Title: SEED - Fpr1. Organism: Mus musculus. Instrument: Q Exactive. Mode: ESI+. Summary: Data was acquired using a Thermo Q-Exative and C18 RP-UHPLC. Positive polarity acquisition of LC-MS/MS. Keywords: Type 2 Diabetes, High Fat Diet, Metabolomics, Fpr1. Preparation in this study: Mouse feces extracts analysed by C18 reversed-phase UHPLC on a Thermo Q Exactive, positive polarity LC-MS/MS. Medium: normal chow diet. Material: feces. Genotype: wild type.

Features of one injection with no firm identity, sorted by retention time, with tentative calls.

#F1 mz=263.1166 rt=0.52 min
70.0653 (rel. int. 21) C4H8N+; 84.0809 (rel. int. 29) C5H10N+
86.0965 (rel. int. 11) C5H12N+; 110.0712 (rel. int. 4)
114.0662 (rel. int. 100) C4H8N3O+; 146.0709 (rel. int. 6) C8H8N3+
164.0705 (rel. int. 11); 203.0817 (rel. int. 4)
218.0927 (rel. int. 19); 246.1239 (rel. int. 29)
ID: [M+H]+ of C9H18N4O3S; probably CSCCC(NC(=O)CN(C)C(=N)N)C(=O)O or a near isomer.
Candidates for C9H18N4O3S [M+H]+, with the chance of each: CSCCC(NC(=O)CN(C)C(=N)N)C(=O)O, p=0.71; other, p=0.29

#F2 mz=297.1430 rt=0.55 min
84.0808 (rel. int. 11) C5H10N+; 120.0807 (rel. int. 7) C8H10N+
192.1017 (rel. int. 49) C11H14NO2+; 194.1180 (rel. int. 6) C11H16NO2+
210.1123 (rel. int. 10) C11H16NO3+; 234.1118 (rel. int. 10) C13H16NO3+
255.1333 (rel. int. 11) C12H19N2O4+; 262.1071 (rel. int. 9) C14H16NO4+
280.1170 (rel. int. 12) C14H18NO5+; 297.1440 (rel. int. 100) C14H21N2O5+ precursor
ID: Ion C14H21N2O5+, likely [M+H]+ of C14H20N2O5; structure open. This scan alone may not settle the call.
Candidates for C14H20N2O5 [M+H]+, with the chance of each: CC(=O)NC(CCCCn1cc(O)c(=O)cc1C)C(=O)O (in silico), p=0.07; CC(=O)NC(CCCCn1ccc(=O)c(O)c1C)C(=O)O (in silico), p=0.03; other, p=0.90

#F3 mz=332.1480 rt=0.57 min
70.0654 (rel. int. 7) C4H8N+; 84.0809 (rel. int. 9) C5H10N+
86.0964 (rel. int. 15) C5H12N+; 101.0598 (rel. int. 6) C5H9O2+
149.0596 (rel. int. 7) C9H9O2+; 232.0969 (rel. int. 19) C13H14NO3+
246.1125 (rel. int. 5) C14H16NO3+; 271.1200 (rel. int. 6) C16H17NO3+•
301.1304 (rel. int. 8) C17H19NO4+•; 332.1486 (rel. int. 100) C18H22NO5+ precursor
ID: Best ion formula, uncertain: C18H22NO5+. This scan alone may not settle the call.

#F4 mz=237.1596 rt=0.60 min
72.0810 (rel. int. 55) C4H10N+; 107.0490 (rel. int. 39) C7H7O+
120.0807 (rel. int. 36) C8H10N+; 132.0807 (rel. int. 17) C9H10N+
149.0597 (rel. int. 18) C9H9O2+; 178.0863 (rel. int. 11) C10H12NO2+
192.1017 (rel. int. 18) C11H14NO2+; 220.1331 (rel. int. 100) C13H18NO2+
221.1369 (rel. int. 7); 237.1593 (rel. int. 50) C13H21N2O2+ precursor
ID: Tentatively N-(4-aminobutyl)-3-(4-hydroxyphenyl)propanimidic acid, NCCCCNC(=O)CCc1ccc(O)cc1 (C13H20N2O2, [M+H]+).
Candidates for C13H20N2O2 [M+H]+, with the chance of each: N-(4-aminobutyl)-3-(4-hydroxyphenyl)propanimidic acid, NCCCCNC(=O)CCc1ccc(O)cc1, p=0.63; N-(4-aminobutyl)-3-(2-hydroxyphenyl)propanamide, NCCCCNC(=O)CCc1ccccc1O, p=0.05; other, p=0.32

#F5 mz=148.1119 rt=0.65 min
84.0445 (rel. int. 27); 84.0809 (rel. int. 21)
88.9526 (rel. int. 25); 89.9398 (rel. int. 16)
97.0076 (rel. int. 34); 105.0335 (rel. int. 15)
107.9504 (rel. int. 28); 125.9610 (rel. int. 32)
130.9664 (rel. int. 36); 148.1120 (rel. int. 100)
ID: Best ion formula, uncertain: C10H14N+. Possibly formed in the source. Some main peaks are unassigned, so the spectrum may be mixed.

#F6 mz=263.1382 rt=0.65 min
55.0547 (rel. int. 9) C4H7+; 70.0654 (rel. int. 9) C4H8N+
81.0336 (rel. int. 5) C5H5O+; 83.0493 (rel. int. 5) C5H7O+
84.0807 (rel. int. 6) C5H10N+; 101.0596 (rel. int. 11) C5H9O2+
163.0866 (rel. int. 30) C9H11N2O+; 182.1288 (rel. int. 49)
190.1339 (rel. int. 4); 263.1386 (rel. int. 100) C14H19N2O3+ precursor
ID: Ion C14H19N2O3+, likely [M+H]+ of C14H18N2O3; structure open. This scan alone may not settle the call.

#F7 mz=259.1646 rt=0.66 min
70.0654 (rel. int. 14) C4H8N+; 84.0808 (rel. int. 17) C5H10N+
86.0963 (rel. int. 19) C5H12N+; 101.0598 (rel. int. 32) C5H9O2+
121.0648 (rel. int. 11) C8H9O+; 141.0543 (rel. int. 17) C7H9O3+
151.0386 (rel. int. 17); 195.0652 (rel. int. 16)
213.0757 (rel. int. 21); 259.1653 (rel. int. 100) C12H23N2O4+ precursor
ID: Best ion formula, uncertain: C12H23N2O4+.

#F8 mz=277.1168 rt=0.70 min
84.0810 (rel. int. 13) C5H10N+; 86.0966 (rel. int. 11) C5H12N+
100.0758 (rel. int. 36) C5H10NO+; 118.0861 (rel. int. 46) C5H12NO2+
132.1026 (rel. int. 5) C6H14NO2+; 185.1068 (rel. int. 27) C12H13N2+
213.9232 (rel. int. 15); 231.1129 (rel. int. 74)
253.8803 (rel. int. 6); 277.1174 (rel. int. 100) C12H18N2NaO4+ precursor
ID: Best ion formula, uncertain: C12H18N2NaO4+. This ion alone may not settle the call.

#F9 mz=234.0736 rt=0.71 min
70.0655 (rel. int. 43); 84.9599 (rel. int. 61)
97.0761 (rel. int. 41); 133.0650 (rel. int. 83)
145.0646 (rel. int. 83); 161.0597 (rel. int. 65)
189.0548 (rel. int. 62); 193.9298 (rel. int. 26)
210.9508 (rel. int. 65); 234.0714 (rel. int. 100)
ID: The ion is C10H13NNaO4+. This ion alone may not settle the call.

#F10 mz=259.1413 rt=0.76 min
84.0809 (rel. int. 21) C5H10N+; 86.0964 (rel. int. 11) C5H12N+
101.0597 (rel. int. 3) C5H9O2+; 116.0704 (rel. int. 4) C5H10NO2+
120.0813 (rel. int. 4) C8H10N+; 130.0862 (rel. int. 13) C6H12NO2+
194.9422 (rel. int. 4); 196.1704 (rel. int. 3)
236.9508 (rel. int. 4); 259.1413 (rel. int. 100) C13H20N2NaO2+ precursor
ID: Ion C13H20N2NaO2+, likely [M+Na]+ of C13H20N2O2; structure open. This ion alone may not settle the call.

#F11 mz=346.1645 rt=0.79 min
70.0654 (rel. int. 2) C4H8N+; 84.0808 (rel. int. 4) C5H10N+
101.0597 (rel. int. 7) C5H9O2+; 185.0837 (rel. int. 5) C12H11NO+•
186.0910 (rel. int. 6) C12H12NO+; 246.1130 (rel. int. 12) C14H16NO3+
284.1289 (rel. int. 2) C17H18NO3+; 285.1355 (rel. int. 27) C17H19NO3+•
286.1419 (rel. int. 5); 346.1651 (rel. int. 100) C19H24NO5+ precursor
ID: Best ion formula, uncertain: C19H24NO5+. This scan alone may not settle the call.
Candidates for C19H23NO5 [M+H]+, with the chance of each: COc1cccc(OC)c1OCCNCC1COc2ccccc2O1, p=0.21; other, p=0.79

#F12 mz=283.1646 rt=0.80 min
55.0547 (rel. int. 6) C4H7+; 70.0655 (rel. int. 3) C4H8N+
83.0605 (rel. int. 15) C4H7N2+; 84.0809 (rel. int. 8) C5H10N+
101.0600 (rel. int. 8) C5H9O2+; 110.0710 (rel. int. 3)
128.0712 (rel. int. 3) C6H10NO2+; 134.0966 (rel. int. 3) C9H12N+
183.1132 (rel. int. 19) C9H15N2O2+; 283.1648 (rel. int. 100) C14H23N2O4+ precursor
ID: Best ion formula, uncertain: C14H23N2O4+.
Candidates for C14H23N2O4 [M]+, with the chance of each: Cc1n(CCCCC(=O)O)cc[n+]1CCCCC(=O)O (in silico), p=0.16; other, p=0.84

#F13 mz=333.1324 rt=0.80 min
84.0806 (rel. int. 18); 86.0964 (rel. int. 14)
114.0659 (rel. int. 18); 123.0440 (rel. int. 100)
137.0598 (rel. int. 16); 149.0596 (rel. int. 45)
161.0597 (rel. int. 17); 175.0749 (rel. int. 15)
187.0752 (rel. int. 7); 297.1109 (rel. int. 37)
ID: Losses from the precursor: 2 H2O to 297.1109. Small ions: 123.0440 C7H7O2+, 114.0659 C4H8N3O+, 86.0964 C5H12N+, 84.0806 C5H10N+. Often a marker: 84.0806 (lysine or pipecolate immonium); isomers are possible. No formula scored well. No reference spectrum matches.

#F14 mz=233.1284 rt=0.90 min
55.0546 (rel. int. 9) C4H7+; 72.0810 (rel. int. 3) C4H10N+
74.0602 (rel. int. 3) C3H8NO+; 84.9598 (rel. int. 21)
101.0597 (rel. int. 16) C5H9O2+; 132.1024 (rel. int. 4)
133.0760 (rel. int. 47) C8H9N2+; 176.9381 (rel. int. 9)
210.9507 (rel. int. 12); 233.1282 (rel. int. 100) C13H17N2O2+ precursor
ID: Best ion formula, uncertain: C13H17N2O2+. This scan alone may not settle the call.

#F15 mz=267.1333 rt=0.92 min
72.0810 (rel. int. 75) C4H10N+; 74.0603 (rel. int. 78) C3H8NO+
101.0597 (rel. int. 10) C5H9O2+; 120.0808 (rel. int. 26) C8H10N+
137.0596 (rel. int. 61) C8H9O2+; 166.0864 (rel. int. 45) C9H12NO2+
167.0812 (rel. int. 36) C8H11N2O2+; 179.0704 (rel. int. 25) C10H11O3+
250.1434 (rel. int. 100); 267.1337 (rel. int. 68) C13H19N2O4+ precursor
ID: The ion is C13H19N2O4+. Class: Carboxylic acids and derivatives.

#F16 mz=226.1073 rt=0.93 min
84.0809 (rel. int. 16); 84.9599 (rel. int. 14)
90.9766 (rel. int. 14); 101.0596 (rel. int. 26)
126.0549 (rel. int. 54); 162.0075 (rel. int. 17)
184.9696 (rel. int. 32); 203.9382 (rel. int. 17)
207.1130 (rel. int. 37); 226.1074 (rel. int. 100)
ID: The ion is C11H16NO4+. This scan alone may not settle the call.

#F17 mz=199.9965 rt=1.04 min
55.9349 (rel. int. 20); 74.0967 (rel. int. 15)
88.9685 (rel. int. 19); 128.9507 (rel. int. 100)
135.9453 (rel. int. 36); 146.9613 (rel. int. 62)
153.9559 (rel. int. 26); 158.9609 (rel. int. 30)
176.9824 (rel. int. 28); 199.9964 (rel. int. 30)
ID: Likely inorganic or metal-containing ion.

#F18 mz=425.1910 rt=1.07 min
70.0655 (rel. int. 41) C4H8N+; 81.0335 (rel. int. 10) C5H5O+
84.0808 (rel. int. 6) C5H10N+; 196.0976 (rel. int. 7) C10H14NO3+
214.1076 (rel. int. 24) C10H16NO4+; 218.1139 (rel. int. 6)
263.1383 (rel. int. 23) C14H19N2O3+; 388.1603 (rel. int. 6)
389.1703 (rel. int. 100) C20H25N2O6+; 390.1735 (rel. int. 12)
ID: Ion C20H29N2O8+, likely [M+H]+ of C20H28N2O8; structure open. Class: Carboxylic acids and derivatives. This scan alone may not settle the call.
Candidates for C20H28N2O8 [M+H]+, with the chance of each: O=C(O)C(Cc1ccccc1)NC(=O)C1CCCN1CC(=O)C(O)C(O)C(O)CO (in silico), p=0.08; O=C(O)C(Cc1ccccc1)NC(=O)C1CCCN1CC1(O)OC(CO)C(O)C1O (in silico), p=0.07; other, p=0.85

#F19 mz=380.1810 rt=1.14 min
64.0082 (rel. int. 5); 72.0810 (rel. int. 39) C4H10N+
106.8992 (rel. int. 4); 120.0808 (rel. int. 100) C8H10N+
219.1495 (rel. int. 60) C13H19N2O+; 226.8239 (rel. int. 5)
247.1439 (rel. int. 17) C14H19N2O2+
ID: Tentatively Val-Phe-Asp, CC(C)C(N)C(=O)NC(Cc1ccccc1)C(=O)NC(CC(=O)O)C(=O)O or a related isomer (C18H25N3O6, [M+H]+). Class: Polypeptides.
Candidates for C18H25N3O6 [M+H]+, with the chance of each: Val-Phe-Asp, CC(C)C(N)C(=O)NC(Cc1ccccc1)C(=O)NC(CC(=O)O)C(=O)O, p=0.62; other, p=0.38

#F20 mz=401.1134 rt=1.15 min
84.0808 (rel. int. 3); 99.0555 (rel. int. 10) C4H7N2O+
103.0214 (rel. int. 3); 142.0866 (rel. int. 8) C7H12NO2+
159.0585 (rel. int. 21) C6H11N2OS+; 184.0973 (rel. int. 10) C9H14NO3+
201.0697 (rel. int. 3); 261.1260 (rel. int. 3)
303.1365 (rel. int. 100) C13H23N2O4S+; 304.1407 (rel. int. 9)
ID: Tentatively S-acetylphosphopantotheine, CC(=O)SCCNC(=O)CCNC(=O)C(O)C(C)(C)COP(=O)(O)O (C13H25N2O8PS, [M+H]+). Class: Carboxylic acids and derivatives.
Candidates for C13H25N2O8PS [M+H]+, with the chance of each: S-acetylphosphopantotheine, CC(=O)SCCNC(=O)CCNC(=O)C(O)C(C)(C)COP(=O)(O)O, p=0.68; other, p=0.32

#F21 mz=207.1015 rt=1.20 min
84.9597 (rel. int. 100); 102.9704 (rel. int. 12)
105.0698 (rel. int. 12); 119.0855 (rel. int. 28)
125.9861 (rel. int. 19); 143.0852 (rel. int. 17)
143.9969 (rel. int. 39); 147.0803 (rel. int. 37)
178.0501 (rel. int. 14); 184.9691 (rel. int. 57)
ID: Best ion formula, uncertain: C12H15O3+. Some main peaks are unassigned, so the spectrum may be mixed.

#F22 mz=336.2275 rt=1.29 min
70.0655 (rel. int. 5) C4H8N+; 86.0965 (rel. int. 7) C5H12N+
107.0488 (rel. int. 7) C7H7O+; 129.1020 (rel. int. 6) C6H13N2O+
206.1178 (rel. int. 100) C12H16NO2+; 207.1211 (rel. int. 8)
258.1216 (rel. int. 5); 276.1339 (rel. int. 16)
318.1447 (rel. int. 6); 336.2279 (rel. int. 68) C18H30N3O3+ precursor
ID: Best ion formula, uncertain: C18H30N3O3+.
Candidates for C18H29N3O3 [M+H]+, with the chance of each: CC(=O)NCCCCNCCCNC(=O)CCc1ccc(O)cc1 (in silico), p=0.17; other, p=0.83

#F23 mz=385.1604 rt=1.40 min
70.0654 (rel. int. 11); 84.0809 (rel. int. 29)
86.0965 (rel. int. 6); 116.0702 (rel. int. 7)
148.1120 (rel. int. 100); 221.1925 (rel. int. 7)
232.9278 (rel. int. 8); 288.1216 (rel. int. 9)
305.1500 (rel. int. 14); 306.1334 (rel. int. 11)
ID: Candidate ion formulas, none certain: C17H25N2O8+, score 0.60. Assuming C17H25N2O8+: main product ions: 306.1334 C16H20NO5+, 305.1500 C16H21N2O4+, 148.1120 C10H14N+, 116.0702 C5H10NO2+, 86.0965 C5H12N+, 84.0809 C5H10N+, 70.0654 C4H8N+. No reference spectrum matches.

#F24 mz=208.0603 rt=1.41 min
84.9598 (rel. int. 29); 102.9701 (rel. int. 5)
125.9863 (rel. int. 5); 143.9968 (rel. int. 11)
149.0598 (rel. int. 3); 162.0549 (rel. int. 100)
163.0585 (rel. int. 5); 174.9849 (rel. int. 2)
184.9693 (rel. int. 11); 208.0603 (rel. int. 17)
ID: Likely calcium adduct ion: CaC4H14N3O4+.

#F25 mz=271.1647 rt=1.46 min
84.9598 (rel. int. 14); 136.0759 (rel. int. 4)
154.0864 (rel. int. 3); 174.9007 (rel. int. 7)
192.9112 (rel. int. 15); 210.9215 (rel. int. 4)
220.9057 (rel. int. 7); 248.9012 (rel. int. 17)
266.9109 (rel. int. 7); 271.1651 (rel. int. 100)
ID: Likely inorganic or metal-containing ion.

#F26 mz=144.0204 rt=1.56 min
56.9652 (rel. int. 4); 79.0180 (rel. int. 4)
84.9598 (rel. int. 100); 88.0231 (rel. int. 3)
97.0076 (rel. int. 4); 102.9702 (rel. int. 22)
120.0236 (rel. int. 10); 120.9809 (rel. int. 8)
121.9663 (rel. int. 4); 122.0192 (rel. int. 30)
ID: Likely inorganic or metal-containing ion.

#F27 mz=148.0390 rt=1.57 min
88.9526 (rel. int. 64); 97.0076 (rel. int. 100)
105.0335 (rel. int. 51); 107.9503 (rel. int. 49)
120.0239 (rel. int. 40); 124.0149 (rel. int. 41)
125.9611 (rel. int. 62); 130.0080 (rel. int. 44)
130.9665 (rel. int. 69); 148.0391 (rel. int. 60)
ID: Best ion formula, uncertain: C8H6NO2+. This scan alone may not settle the call. Some main peaks are unassigned, so the spectrum may be mixed.

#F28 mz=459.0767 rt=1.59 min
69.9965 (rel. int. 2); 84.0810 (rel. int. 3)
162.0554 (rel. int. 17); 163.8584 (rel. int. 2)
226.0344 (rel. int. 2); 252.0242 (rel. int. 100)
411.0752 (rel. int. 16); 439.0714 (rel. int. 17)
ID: Losses from the precursor: HF to 439.0714, CH4S to 411.0752. No formula scored well. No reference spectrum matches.

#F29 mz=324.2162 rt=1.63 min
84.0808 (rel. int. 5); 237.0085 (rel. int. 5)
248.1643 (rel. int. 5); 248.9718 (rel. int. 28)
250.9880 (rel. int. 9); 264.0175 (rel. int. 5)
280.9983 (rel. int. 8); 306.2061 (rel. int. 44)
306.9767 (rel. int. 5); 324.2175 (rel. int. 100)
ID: Best ion formula, uncertain: C18H30NO4+. This scan alone may not settle the call.

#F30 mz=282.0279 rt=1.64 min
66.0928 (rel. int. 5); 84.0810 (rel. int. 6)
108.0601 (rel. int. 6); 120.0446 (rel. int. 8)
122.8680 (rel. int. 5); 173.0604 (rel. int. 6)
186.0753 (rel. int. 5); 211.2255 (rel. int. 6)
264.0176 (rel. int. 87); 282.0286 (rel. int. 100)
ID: Losses from the precursor: H2O to 264.0176. Small ions: 84.0810 C5H10N+. Candidate ion formulas, none certain: C8H12NO8S+, score 0.33. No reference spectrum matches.

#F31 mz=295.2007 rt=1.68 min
84.0806 (rel. int. 11) C5H10N+; 107.0490 (rel. int. 9) C7H7O+
120.0809 (rel. int. 10) C8H10N+; 149.0596 (rel. int. 9) C9H9O2+
206.1174 (rel. int. 100) C12H16NO2+; 244.8871 (rel. int. 8)
252.0447 (rel. int. 23); 278.1108 (rel. int. 8)
278.1738 (rel. int. 50) C16H24NO3+; 295.2011 (rel. int. 52) C16H27N2O3+ precursor
ID: Best ion formula, uncertain: C16H27N2O3+. This scan alone may not settle the call.

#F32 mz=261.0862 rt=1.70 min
57.0703 (rel. int. 6); 70.0654 (rel. int. 6) C4H8N+
74.0238 (rel. int. 6) C2H4NO2+; 84.9597 (rel. int. 3)
86.0966 (rel. int. 3); 145.0760 (rel. int. 30) C9H9N2+
170.0600 (rel. int. 58) C11H8NO+; 188.0706 (rel. int. 100) C11H10NO2+
189.0737 (rel. int. 8); 237.9080 (rel. int. 8)
ID: [M+H]+ of C13H12N2O4, probably O=C(O)C1Cc2c([nH]c3ccccc23)C(C(=O)O)N1.
Candidates for C13H12N2O4 [M+H]+, with the chance of each: O=C(O)C1Cc2c([nH]c3ccccc23)C(C(=O)O)N1, p=0.72; other, p=0.28

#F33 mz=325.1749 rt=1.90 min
55.0548 (rel. int. 5) C4H7+; 70.0655 (rel. int. 5) C4H8N+
84.0809 (rel. int. 14) C5H10N+; 101.0599 (rel. int. 7) C5H9O2+
114.0663 (rel. int. 4); 153.0911 (rel. int. 4) C9H13O2+
189.1021 (rel. int. 5) C11H13N2O+; 207.1129 (rel. int. 55) C11H15N2O2+
210.1241 (rel. int. 14) C12H18O3+•; 325.1763 (rel. int. 100) C16H25N2O5+ precursor
ID: The ion is C16H25N2O5+. This scan alone may not settle the call.

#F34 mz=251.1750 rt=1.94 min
55.0547 (rel. int. 13) C4H7+; 84.0809 (rel. int. 11) C5H10N+
84.9598 (rel. int. 7); 101.0597 (rel. int. 13) C5H9O2+
151.1227 (rel. int. 26) C9H15N2+; 200.9184 (rel. int. 7)
210.9516 (rel. int. 7); 228.9140 (rel. int. 7)
232.9284 (rel. int. 13); 251.1754 (rel. int. 100) C14H23N2O2+ precursor
ID: Best ion formula, uncertain: C14H23N2O2+. This scan alone may not settle the call.
